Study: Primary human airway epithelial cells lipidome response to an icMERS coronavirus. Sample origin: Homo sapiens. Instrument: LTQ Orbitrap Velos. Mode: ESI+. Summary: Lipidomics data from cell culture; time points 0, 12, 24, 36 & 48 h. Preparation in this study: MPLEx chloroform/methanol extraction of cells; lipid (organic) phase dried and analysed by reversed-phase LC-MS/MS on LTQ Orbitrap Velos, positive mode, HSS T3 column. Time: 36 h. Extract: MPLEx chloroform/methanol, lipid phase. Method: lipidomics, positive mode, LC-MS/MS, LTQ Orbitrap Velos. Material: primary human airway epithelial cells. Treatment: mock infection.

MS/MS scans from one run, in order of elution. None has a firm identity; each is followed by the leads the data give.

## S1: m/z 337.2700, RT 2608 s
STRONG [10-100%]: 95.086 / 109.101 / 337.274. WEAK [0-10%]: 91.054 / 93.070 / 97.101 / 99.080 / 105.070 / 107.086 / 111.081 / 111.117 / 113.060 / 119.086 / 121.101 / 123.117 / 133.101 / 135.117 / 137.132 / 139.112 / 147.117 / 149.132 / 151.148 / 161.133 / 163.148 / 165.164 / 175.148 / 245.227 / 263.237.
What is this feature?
By mass alone: 137.132 C10H17+, 135.117 C10H15+, 133.101 C10H13+, 123.117 C9H15+, 121.101 C9H13+, 119.086 C9H11+, 113.060 C6H9O2+, 111.117 C8H15+, 111.081 C7H11O+, 109.101 C8H13+, 107.086 C8H11+, 105.070 C8H9+, 97.101 C7H13+, 95.086 C7H11+, 93.070 C7H9+, 91.054 C7H7+. No confident formula. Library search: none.

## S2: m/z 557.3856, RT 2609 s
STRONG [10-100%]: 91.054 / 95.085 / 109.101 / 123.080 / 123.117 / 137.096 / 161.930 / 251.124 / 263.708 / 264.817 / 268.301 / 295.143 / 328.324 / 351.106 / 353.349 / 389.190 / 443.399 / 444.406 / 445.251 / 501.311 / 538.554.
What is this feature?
By mass alone: 123.117 C9H15+, 109.101 C8H13+, 95.085 C7H11+, 91.054 C7H7+. Commonly read as 91.054 (benzyl or tropylium), though other structures fit. No confident formula. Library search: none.

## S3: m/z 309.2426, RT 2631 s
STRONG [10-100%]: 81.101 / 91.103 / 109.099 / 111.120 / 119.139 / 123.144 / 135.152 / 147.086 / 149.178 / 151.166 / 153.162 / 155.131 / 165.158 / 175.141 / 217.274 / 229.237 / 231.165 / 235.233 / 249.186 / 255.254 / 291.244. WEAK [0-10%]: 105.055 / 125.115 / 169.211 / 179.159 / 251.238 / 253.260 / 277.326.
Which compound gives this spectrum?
Ion formula probably C19H33O3+. This scan alone may not settle the call. Some main peaks are unassigned, so the spectrum may be mixed.

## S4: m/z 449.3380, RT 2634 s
STRONG [10-100%]: 91.054 [C7H7+] / 95.086 [C7H11+] / 97.101 [C7H13+] / 106.908 / 107.086 [C8H11+] / 109.076 [C6H9N2+] / 109.101 [C8H13+] / 111.117 [C8H15+] / 113.097 [C7H13O+] / 121.115 / 123.117 [C9H15+] / 135.117 [C10H15+] / 137.097 [C9H13O+] / 137.132 [C10H17+] / 149.134 / 151.148 [C11H19+] / 165.163 [C12H21+] / 197.204 / 253.125 / 270.317 / 277.271 / 282.039 / 282.051 / 286.747 / 351.258 [C24H33NO+•] / 369.266 [C24H35NO2+•] / 420.052 / 431.396.
Annotation?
Ion formula probably C26H45N2O4+. This scan alone may not settle the call. Confidence 0.75.

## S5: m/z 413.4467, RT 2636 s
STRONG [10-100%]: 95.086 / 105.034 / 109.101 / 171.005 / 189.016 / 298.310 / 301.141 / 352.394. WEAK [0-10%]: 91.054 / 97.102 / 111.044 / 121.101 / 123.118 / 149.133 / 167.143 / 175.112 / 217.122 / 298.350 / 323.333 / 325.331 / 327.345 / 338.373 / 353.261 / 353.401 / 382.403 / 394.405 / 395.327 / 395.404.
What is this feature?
By mass alone: 149.133 C11H17+, 123.118 C9H15+, 121.101 C9H13+, 109.101 C8H13+, 97.102 C7H13+, 95.086 C7H11+, 91.054 C7H7+. No confident formula. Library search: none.

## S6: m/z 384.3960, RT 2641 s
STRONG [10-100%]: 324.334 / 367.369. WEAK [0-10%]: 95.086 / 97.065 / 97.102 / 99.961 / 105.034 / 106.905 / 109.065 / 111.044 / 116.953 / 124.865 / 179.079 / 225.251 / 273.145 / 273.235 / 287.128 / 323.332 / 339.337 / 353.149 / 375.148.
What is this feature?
Mass differences fit NH3 to 367.369. By mass alone: 109.065 C7H9O+, 97.065 C6H9O+. No confident formula. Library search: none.

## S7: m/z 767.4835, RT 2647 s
STRONG [10-100%]: 429.242 [C22H38O6P+] / 459.306 / 749.557. WEAK [0-10%]: 309.272 / 331.237 [C16H37NaO3P+] / 339.320 / 361.324 / 411.323 / 429.882 / 431.243 / 457.291 / 460.031.
What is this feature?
Likely formula C40H73O10P ([M+Na]+, ion C40H73NaO10P+). Likely class: Glycerophospholipids. This scan alone may not settle the call. Confidence 0.87.

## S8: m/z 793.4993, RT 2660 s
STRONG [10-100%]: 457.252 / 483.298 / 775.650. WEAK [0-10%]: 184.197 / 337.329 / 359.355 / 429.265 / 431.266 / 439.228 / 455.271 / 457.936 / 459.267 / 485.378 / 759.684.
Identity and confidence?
Ion formula probably C42H75NaO10P+. This ion alone may not settle the call.

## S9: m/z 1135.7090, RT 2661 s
STRONG [10-100%]: 264.269 [C18H34N+] / 274.092 [C11H16NO7+] / 282.280 [C18H36NO+] / 520.510. WEAK [0-10%]: 121.029 / 167.034 / 179.032 / 197.045 / 232.082 / 252.269 [C17H34N+] / 256.083 / 256.263 / 292.102 [C11H18NO8+] / 490.499 / 502.499 [C34H64NO+] / 504.514 [C34H66NO+] / 682.556 / 844.621.
Identity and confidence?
[M+H-H2O]+ of C57H104N2O21; a weak lead is GM3 d18:1/16:0, CCCCCCCCCCCCCC=CC(O)C(COC1OC(CO)C(OC2OC(CO)C(O)C(OC3(C(=O)O)CC(O)C(NC(C)=O)C(C(O)C(O)CO)O3)C2O)C(O)C1O)NC(=O)CCCCCCCCCCCCCCC or something close to it. Likely class: Sphingolipids. Confidence 0.51.
Chance of each structure for C57H104N2O21 [M+H-H2O]+: GM3 d18:1/16:0, CCCCCCCCCCCCCC=CC(O)C(COC1OC(CO)C(OC2OC(CO)C(O)C(OC3(C(=O)O)CC(O)C(NC(C)=O)C(C(O)C(O)CO)O3)C2O)C(O)C1O)NC(=O)CCCCCCCCCCCCCCC: 0.30 | none of these: 0.70

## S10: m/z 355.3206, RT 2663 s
STRONG [10-100%]: 95.086 [C7H11+] / 97.101 [C7H13+] / 99.081 [C6H11O+] / 103.076 [C5H11O2+] / 109.101 [C8H13+] / 123.117 [C9H15+] / 239.237 [C16H31O+] / 285.010. WEAK [0-10%]: 102.092 / 104.079 / 105.033 / 111.117 [C8H15+] / 117.070 / 117.091 [C6H13O2+] / 125.133 / 127.112 / 137.133 [C10H17+] / 151.148 / 218.878 / 221.228 / 243.128 / 257.248 / 266.997 / 284.295 / 284.331 / 285.300 / 285.334 / 337.365.
Which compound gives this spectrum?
Likely formula C22H42O3 ([M+H]+, ion C22H43O3+). Likely class: Fatty Acyls. Confidence 0.82.

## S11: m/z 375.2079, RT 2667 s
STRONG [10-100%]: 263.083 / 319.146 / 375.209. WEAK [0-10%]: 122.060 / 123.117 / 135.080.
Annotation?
Mass differences fit C4H8 to 319.146. By mass alone: 122.060 C7H8NO+. Tentative formulas, best first: C21H28FN2O3+, score 0.31. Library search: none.

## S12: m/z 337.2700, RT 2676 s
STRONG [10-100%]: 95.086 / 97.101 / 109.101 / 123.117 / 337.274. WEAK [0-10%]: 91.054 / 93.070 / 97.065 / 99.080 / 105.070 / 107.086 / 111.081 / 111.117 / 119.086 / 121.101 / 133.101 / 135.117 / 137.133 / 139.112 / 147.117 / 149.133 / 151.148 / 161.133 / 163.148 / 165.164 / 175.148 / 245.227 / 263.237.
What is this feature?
By mass alone: 137.133 C10H17+, 135.117 C10H15+, 133.101 C10H13+, 123.117 C9H15+, 121.101 C9H13+, 119.086 C9H11+, 111.117 C8H15+, 111.081 C7H11O+, 109.101 C8H13+, 107.086 C8H11+, 105.070 C8H9+, 99.080 C6H11O+, 97.101 C7H13+, 97.065 C6H9O+, 95.086 C7H11+, 93.070 C7H9+, 91.054 C7H7+. No confident formula. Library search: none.

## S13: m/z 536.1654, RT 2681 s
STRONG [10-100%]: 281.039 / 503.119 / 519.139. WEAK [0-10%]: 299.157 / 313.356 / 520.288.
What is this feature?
Reads as siloxane background ion. This scan alone may not settle the call. Confidence 0.93.

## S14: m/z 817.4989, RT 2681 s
STRONG [10-100%]: 93.070 [C7H9+] / 95.086 [C7H11+] / 109.101 [C8H13+] / 120.966 / 184.073 [C9H12O4+•] / 195.003 [C3H9NaO6P+] / 337.274 [C21H37O3+] / 359.256 [C21H36NaO3+] / 361.274 [C23H37O3+] / 383.255 / 457.233 [C21H39NaO7P+] / 481.232 [C23H39NaO7P+] / 817.487. WEAK [0-10%]: 91.054 [C7H7+] / 105.070 [C8H9+] / 107.086 [C8H11+] / 119.086 [C9H11+] / 121.101 [C9H13+] / 123.117 [C9H15+] / 133.101 [C10H13+] / 135.117 [C10H15+] / 147.117 [C11H15+] / 161.133 [C12H17+] / 176.992 [C3H7NaO5P+] / 283.018 / 339.290 [C21H39O3+] / 401.266 / 463.218.
Annotation?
Ion formula probably C44H75NaO10P+.

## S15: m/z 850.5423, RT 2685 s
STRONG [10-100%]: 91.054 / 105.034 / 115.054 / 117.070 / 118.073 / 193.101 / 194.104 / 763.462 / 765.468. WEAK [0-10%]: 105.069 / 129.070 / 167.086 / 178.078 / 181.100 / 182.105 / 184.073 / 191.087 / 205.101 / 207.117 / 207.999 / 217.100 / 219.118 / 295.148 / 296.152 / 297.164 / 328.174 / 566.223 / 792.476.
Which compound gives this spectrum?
By mass alone: 117.070 C9H9+, 115.054 C9H7+, 91.054 C7H7+. No confident formula. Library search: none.

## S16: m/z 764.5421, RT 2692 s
STRONG [10-100%]: 184.074 [C5H15NO4P+] / 185.077 / 680.420. WEAK [0-10%]: 94.936 / 146.983 / 181.104 / 182.995 / 183.005 / 186.078 / 189.053 / 249.875 / 264.269 [C18H34N+] / 265.274 / 284.332 [C19H42N+] / 413.405 / 453.196 / 724.443.
Annotation?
Ion formula probably C40H79NO10P+. This scan alone may not settle the call. Confidence 0.73.

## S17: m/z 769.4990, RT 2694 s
STRONG [10-100%]: 120.966 / 195.003 [C3H9NaO6P+] / 311.258 [C19H35O3+] / 339.290 [C21H39O3+] / 431.217 [C19H37NaO7P+] / 459.248 [C21H41NaO7P+]. WEAK [0-10%]: 93.070 / 95.086 [C7H11+] / 97.101 [C7H13+] / 107.086 / 109.101 [C8H13+] / 111.081 / 111.117 / 121.101 [C9H13+] / 123.117 / 135.117 [C10H15+] / 137.132 / 149.133 [C11H17+] / 163.149 / 176.993 / 184.073 / 219.211 / 237.222 / 247.242 / 265.253 / 310.246 / 333.240 [C19H34NaO3+] / 361.272 [C21H38NaO3+].
What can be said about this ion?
Ion formula probably C40H75NaO10P+. Likely class: Glycerophospholipids. Confidence 0.69.

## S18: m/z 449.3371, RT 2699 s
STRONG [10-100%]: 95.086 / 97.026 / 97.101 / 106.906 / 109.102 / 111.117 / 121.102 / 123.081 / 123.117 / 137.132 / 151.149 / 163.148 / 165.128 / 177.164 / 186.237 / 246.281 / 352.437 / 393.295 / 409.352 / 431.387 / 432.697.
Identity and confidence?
By mass alone: 163.148 C12H19+, 151.149 C11H19+, 137.132 C10H17+, 123.117 C9H15+, 123.081 C8H11O+, 121.102 C9H13+, 111.117 C8H15+, 109.102 C8H13+, 97.101 C7H13+, 95.086 C7H11+. No confident formula. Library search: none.

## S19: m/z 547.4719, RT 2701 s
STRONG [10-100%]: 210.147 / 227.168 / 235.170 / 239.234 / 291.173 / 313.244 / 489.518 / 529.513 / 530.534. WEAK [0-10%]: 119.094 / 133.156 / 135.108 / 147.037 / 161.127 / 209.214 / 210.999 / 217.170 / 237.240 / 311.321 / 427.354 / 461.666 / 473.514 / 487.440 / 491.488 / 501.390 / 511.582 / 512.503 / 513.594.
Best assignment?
The ion is C35H63O4+. This scan alone may not settle the call. Some main peaks are unassigned, so the spectrum may be mixed.
